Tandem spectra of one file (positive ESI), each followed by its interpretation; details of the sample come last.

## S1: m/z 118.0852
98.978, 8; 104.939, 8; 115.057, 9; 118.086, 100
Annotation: Ion formula probably C5H12NO2+. This scan alone may not settle the call. Retention 5.1 min.

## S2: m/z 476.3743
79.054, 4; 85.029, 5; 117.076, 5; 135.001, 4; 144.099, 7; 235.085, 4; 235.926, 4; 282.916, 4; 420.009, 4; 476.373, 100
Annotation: Small ions: 85.029 C4H5O2+, 79.054 C6H7+. No formula scored well. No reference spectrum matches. Retention 5.2 min.

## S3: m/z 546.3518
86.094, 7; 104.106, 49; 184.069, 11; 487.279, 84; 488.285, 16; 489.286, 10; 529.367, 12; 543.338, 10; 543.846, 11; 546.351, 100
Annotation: Likely the lipid LPC 18:0 (C26H54NO7P, [M+Na]+). Retention 5.3 min.
Assigned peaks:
- 104.106 C5H14NO+
- 487.279 C23H45NaO7P+ loss of C3H9N
- 546.351 precursor

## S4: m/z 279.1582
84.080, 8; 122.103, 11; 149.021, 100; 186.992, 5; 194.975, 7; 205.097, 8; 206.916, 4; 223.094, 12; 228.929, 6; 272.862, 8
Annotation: The ion is C16H23O4+. This scan alone may not settle the call. Some main peaks are unassigned, so the spectrum may be mixed. Retention 5.0 min.

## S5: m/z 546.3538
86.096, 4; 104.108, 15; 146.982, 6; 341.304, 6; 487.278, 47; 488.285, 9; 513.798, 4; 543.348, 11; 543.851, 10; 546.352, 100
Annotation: Likely the lipid LPC 18:0 (C26H54NO7P, [M+Na]+). Retention 5.3 min.
Assigned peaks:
- 86.096 C5H12N+
- 341.304 C21H41O3+
- 487.278 C23H45NaO7P+ loss of C3H9N
- 546.352 precursor

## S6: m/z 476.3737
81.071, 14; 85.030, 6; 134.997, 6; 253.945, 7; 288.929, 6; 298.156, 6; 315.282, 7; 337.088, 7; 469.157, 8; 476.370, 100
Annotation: No formula scored well. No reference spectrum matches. Retention 5.2 min.

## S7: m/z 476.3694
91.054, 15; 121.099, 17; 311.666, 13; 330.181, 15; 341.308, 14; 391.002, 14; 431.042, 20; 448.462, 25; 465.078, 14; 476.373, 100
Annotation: Small ions: 91.054 C7H7+. No formula scored well. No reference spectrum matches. Retention 5.3 min.

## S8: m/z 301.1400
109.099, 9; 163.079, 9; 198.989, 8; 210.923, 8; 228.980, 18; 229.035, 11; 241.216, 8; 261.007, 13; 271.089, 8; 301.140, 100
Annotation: Ion formula probably C16H22NaO4+. Another ion of the same compound would help confirm this. Retention 5.1 min.

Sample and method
Source: Mus musculus
Acquired on: Bruker impact HD (Q-TOF)
Study design: Untargeted metabolomics of maternal and fetal samples from mice at embryonic day 15.5 in a maternal immune stimulation (MIA) pregnancy model.
Time: embryonic day 15.5
Project: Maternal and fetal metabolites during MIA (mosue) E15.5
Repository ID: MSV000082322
